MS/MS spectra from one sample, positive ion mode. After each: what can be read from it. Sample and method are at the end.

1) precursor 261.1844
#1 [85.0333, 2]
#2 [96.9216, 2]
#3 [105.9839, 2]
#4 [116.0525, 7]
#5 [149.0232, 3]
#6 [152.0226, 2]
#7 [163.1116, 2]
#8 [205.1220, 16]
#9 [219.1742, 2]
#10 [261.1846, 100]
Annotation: Ion C17H25O2+, likely [M+H]+ of C17H24O2; structure open. This scan alone may not settle the call. Elutes at 0.0 min.
Peaks: m/z 163.1116 C11H15O+ (C6H10O lost); m/z 205.1220 C13H17O2+ (C4H8 lost); m/z 219.1742 C15H23O+ (C2H2O lost); m/z 261.1846 C17H25O2+ precursor

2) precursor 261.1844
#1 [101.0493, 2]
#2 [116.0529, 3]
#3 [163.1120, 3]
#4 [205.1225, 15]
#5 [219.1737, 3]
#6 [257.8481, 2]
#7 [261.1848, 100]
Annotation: Ion formula probably C17H25O2+. Elutes at 0.1 min.
Candidates for C17H24O2 [M+H]+, with the chance of each: 3,6a-diethyl-2,3,5,6,8,9-hexahydro-1H-benzo[f]chromen-7-one, CCC1CCC2=C(CCC3(CC)C(=O)CCC=C23)O1 14%; none of these 86%
Peaks: m/z 163.1120 C11H15O+ (C6H10O lost); m/z 205.1225 C13H17O2+ (C4H8 lost); m/z 219.1737 C15H23O+ (C2H2O lost); m/z 261.1848 C17H25O2+ precursor

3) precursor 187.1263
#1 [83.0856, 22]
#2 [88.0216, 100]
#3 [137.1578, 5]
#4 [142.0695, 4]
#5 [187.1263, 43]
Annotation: Likely 3-cyclohexyl-1,1-dimethylthiourea, CN(C)C(=S)NC1CCCCC1 (C9H18N2S, [M+H]+). Elutes at 0.2 min.
Candidates for C9H18N2S [M+H]+, with the chance of each: 3-cyclohexyl-1,1-dimethylthiourea, CN(C)C(=S)NC1CCCCC1 75%; none of these 25%
Peaks: m/z 83.0856 C6H11+ (C3H8N2S lost); m/z 88.0216 C3H6NS+ (C6H13N lost); m/z 142.0695 C7H12NS+ (C2H7N lost); m/z 187.1263 C9H19N2S+ precursor

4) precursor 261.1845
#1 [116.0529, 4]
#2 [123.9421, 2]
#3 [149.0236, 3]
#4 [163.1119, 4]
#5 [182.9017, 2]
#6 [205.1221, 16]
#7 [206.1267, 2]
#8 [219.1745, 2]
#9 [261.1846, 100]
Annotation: Composition C17H25O2+; not identified further. This scan alone may not settle the call. Elutes at 0.2 min.
Candidates for C17H24O2 [M+H]+, with the chance of each: CC(=O)Oc1c2cc(C(C)(C)C)cc1CCCCC2 16%; none of these 84%
Peaks: m/z 163.1119 C11H15O+ (C6H10O lost); m/z 205.1221 C13H17O2+ (C4H8 lost); m/z 219.1745 C15H23O+ (C2H2O lost); m/z 261.1846 C17H25O2+ precursor

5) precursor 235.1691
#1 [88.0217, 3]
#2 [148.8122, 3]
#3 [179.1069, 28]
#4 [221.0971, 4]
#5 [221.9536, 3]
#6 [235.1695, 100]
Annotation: Ion C15H23O2+, likely [M+H]+ of C15H22O2; structure open. Elutes at 0.3 min.
Peaks: m/z 179.1069 C11H15O2+ (C4H8 lost); m/z 235.1695 C15H23O2+ precursor

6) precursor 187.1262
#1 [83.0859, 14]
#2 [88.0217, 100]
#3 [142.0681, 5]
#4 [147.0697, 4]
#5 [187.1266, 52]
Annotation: Likely 3-cyclohexyl-1,1-dimethylthiourea, CN(C)C(=S)NC1CCCCC1 (C9H18N2S, [M+H]+). Elutes at 0.3 min.
Candidates for C9H18N2S [M+H]+, with the chance of each: 3-cyclohexyl-1,1-dimethylthiourea, CN(C)C(=S)NC1CCCCC1 75%; none of these 25%
Peaks: m/z 83.0859 C6H11+ (C3H8N2S lost); m/z 88.0217 C3H6NS+ (C6H13N lost); m/z 142.0681 C7H12NS+ (C2H7N lost); m/z 187.1266 C9H19N2S+ precursor

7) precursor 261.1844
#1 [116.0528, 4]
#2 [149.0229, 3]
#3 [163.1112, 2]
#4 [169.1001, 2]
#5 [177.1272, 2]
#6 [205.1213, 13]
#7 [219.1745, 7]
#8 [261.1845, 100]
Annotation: Composition C17H25O2+; not identified further. This scan alone may not settle the call. Elutes at 0.3 min.

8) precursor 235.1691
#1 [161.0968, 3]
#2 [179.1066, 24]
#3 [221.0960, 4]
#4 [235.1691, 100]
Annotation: Ion C15H23O2+, likely [M+H]+ of C15H22O2; structure open. Elutes at 0.3 min.
Candidates for C15H22O2 [M+H]+, with the chance of each: butyl 4-tert-butylbenzoate, CCCCOC(=O)c1ccc(C(C)(C)C)cc1 15%; none of these 85%
Peaks: m/z 161.0968 C11H13O+ (C4H10O lost); m/z 179.1066 C11H15O2+ (C4H8 lost); m/z 235.1691 C15H23O2+ precursor

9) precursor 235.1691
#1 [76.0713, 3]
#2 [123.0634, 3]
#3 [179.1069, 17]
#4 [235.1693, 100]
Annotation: Ion C15H23O2+, likely [M+H]+ of C15H22O2; structure open. Elutes at 0.4 min.
Peaks: m/z 179.1069 C11H15O2+ (C4H8 lost); m/z 235.1693 C15H23O2+ precursor

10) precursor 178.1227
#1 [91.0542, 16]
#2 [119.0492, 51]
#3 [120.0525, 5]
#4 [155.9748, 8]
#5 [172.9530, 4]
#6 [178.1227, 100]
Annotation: Composition C11H16NO+; not identified further. This scan alone may not settle the call. Elutes at 0.5 min.
Peaks: m/z 91.0542 C7H7+ (C4H9NO lost); m/z 119.0492 C8H7O+ (C3H9N lost); m/z 178.1227 C11H16NO+ precursor

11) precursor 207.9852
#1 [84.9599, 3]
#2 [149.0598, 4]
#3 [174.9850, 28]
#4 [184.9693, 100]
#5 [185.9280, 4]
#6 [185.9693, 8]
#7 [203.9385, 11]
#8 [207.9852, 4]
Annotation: Reads as inorganic or metal-containing ion. Elutes at 0.5 min.

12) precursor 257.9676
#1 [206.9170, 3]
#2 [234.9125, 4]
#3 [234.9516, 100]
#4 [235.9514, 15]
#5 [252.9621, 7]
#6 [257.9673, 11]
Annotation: Reads as inorganic or metal-containing ion. This scan alone may not settle the call. Elutes at 0.5 min.

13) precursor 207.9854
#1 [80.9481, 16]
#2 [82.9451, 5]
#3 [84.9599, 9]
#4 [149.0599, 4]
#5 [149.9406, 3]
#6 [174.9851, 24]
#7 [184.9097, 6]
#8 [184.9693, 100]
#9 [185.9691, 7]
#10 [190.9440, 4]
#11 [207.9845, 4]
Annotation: Reads as inorganic or metal-containing ion. Elutes at 0.6 min.

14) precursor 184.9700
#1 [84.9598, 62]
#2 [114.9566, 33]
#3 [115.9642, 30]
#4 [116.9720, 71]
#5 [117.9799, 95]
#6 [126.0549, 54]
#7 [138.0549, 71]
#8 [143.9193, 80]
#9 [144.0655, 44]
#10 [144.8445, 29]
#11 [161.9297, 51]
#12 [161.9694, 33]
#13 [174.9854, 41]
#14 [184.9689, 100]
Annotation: Reads as inorganic or metal-containing ion. This scan alone may not settle the call. Elutes at 0.6 min.

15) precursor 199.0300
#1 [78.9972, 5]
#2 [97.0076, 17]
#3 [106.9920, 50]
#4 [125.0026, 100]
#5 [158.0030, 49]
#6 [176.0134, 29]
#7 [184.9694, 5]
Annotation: Probably not a sample metabolite as such: calcium adduct ion, CaC8H7N4+. This scan alone may not settle the call. Elutes at 0.7 min.

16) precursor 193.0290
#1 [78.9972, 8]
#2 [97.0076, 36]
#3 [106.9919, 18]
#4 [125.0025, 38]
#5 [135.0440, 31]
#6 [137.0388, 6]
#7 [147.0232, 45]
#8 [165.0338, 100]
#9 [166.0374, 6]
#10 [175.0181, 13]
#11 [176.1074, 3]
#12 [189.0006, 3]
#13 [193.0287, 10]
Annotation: Losses from the precursor: H2O to 175.0181, CO to 165.0338, CH2O2 to 147.0232. Formula candidates: C8H10NaO2S+, score 0.15. Elutes at 0.7 min.

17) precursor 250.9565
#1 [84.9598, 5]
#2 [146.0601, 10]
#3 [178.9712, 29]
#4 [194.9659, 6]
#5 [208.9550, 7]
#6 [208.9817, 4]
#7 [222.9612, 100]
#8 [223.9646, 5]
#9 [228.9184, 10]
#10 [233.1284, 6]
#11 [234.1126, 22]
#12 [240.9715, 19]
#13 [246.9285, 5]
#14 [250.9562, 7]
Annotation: Reads as inorganic or metal-containing ion. Elutes at 0.7 min.

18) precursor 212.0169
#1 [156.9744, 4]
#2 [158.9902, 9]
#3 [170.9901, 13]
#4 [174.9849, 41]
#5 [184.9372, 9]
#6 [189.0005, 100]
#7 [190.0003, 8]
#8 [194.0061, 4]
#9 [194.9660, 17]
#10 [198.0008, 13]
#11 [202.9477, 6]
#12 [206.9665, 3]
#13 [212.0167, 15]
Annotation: Probably not a sample metabolite as such: calcium adduct ion, CaC6H10N3OS+. Elutes at 0.7 min.

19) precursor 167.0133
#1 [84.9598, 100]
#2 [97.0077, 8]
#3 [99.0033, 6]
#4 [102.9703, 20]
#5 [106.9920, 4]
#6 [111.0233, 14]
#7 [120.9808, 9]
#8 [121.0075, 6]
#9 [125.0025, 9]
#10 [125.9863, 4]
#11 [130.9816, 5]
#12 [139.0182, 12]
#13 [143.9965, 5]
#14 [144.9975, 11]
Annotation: Probably not a sample metabolite as such: calcium adduct ion, CaC5H7N2O2+. Elutes at 0.7 min.

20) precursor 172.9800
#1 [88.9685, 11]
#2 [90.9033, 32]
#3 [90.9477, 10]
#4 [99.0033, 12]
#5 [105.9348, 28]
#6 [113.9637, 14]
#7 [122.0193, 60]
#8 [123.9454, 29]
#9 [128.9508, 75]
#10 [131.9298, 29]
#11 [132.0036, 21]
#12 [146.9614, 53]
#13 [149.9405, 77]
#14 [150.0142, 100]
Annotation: Reads as inorganic or metal-containing ion. Elutes at 0.8 min.

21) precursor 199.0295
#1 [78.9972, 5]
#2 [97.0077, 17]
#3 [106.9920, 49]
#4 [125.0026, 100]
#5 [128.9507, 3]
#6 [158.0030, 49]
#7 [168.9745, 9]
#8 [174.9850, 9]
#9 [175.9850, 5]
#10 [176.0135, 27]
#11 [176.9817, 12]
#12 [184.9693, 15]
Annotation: Probably not a sample metabolite as such: calcium adduct ion, CaC8H7N4+. This scan alone may not settle the call. Elutes at 0.8 min.

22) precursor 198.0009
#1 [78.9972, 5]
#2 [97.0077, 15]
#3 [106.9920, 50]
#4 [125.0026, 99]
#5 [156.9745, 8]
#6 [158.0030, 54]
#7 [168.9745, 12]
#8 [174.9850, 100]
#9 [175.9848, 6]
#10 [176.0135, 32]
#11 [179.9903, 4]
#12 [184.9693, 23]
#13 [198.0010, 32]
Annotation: Reads as metal adduct ion. Elutes at 0.8 min.

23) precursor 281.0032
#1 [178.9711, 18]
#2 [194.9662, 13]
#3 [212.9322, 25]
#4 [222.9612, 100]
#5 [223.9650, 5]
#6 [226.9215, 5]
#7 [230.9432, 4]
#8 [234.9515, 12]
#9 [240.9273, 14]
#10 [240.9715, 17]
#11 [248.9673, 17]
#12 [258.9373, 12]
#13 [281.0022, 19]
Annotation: Reads as inorganic or metal-containing ion. Elutes at 0.8 min.

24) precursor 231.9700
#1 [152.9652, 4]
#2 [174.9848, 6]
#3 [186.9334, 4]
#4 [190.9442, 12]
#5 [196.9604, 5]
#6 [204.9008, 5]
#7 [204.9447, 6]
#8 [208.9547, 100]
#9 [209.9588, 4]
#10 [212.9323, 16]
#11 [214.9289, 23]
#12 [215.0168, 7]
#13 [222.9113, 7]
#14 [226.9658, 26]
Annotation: Reads as inorganic or metal-containing ion. Elutes at 0.8 min.

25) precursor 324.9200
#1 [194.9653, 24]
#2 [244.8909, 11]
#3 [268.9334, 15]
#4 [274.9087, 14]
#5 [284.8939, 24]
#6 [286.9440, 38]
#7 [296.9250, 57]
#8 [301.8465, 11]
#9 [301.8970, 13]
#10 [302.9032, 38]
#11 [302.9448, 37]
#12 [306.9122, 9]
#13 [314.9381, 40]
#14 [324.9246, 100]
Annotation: Losses from the precursor: CO to 296.9250. Elutes at 0.8 min.

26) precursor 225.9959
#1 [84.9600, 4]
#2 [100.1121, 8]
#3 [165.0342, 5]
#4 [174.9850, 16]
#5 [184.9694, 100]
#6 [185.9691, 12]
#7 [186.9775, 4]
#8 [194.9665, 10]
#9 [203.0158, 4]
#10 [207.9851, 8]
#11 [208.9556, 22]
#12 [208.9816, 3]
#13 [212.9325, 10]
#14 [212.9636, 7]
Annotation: Reads as inorganic or metal-containing ion. Elutes at 0.8 min.

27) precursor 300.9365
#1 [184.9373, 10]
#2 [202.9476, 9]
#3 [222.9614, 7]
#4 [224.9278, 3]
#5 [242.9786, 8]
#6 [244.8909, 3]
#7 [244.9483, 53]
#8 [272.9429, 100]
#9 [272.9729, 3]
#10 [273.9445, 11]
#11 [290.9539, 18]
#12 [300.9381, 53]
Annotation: Reads as inorganic or metal-containing ion. Elutes at 0.9 min.

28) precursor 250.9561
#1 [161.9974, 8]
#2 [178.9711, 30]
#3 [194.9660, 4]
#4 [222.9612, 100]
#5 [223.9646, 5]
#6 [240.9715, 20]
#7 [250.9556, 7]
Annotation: Reads as inorganic or metal-containing ion. Elutes at 0.9 min.

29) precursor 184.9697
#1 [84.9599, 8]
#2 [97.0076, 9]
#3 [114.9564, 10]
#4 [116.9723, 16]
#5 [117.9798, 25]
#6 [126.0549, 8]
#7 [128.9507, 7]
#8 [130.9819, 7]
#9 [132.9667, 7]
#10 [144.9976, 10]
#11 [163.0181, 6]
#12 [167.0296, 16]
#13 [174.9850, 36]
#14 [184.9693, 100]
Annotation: Reads as inorganic or metal-containing ion. Elutes at 0.9 min.

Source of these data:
Source given for the study: environmental samples
Acquired on: Q Exactive
Preparation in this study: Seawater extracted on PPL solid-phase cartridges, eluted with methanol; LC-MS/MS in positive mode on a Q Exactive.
Material: seawater dissolved organic matter
Method: positive mode
Extract: PPL solid-phase extraction
Data set: Marine DOM Hawaii K-Bay Survey
Accession: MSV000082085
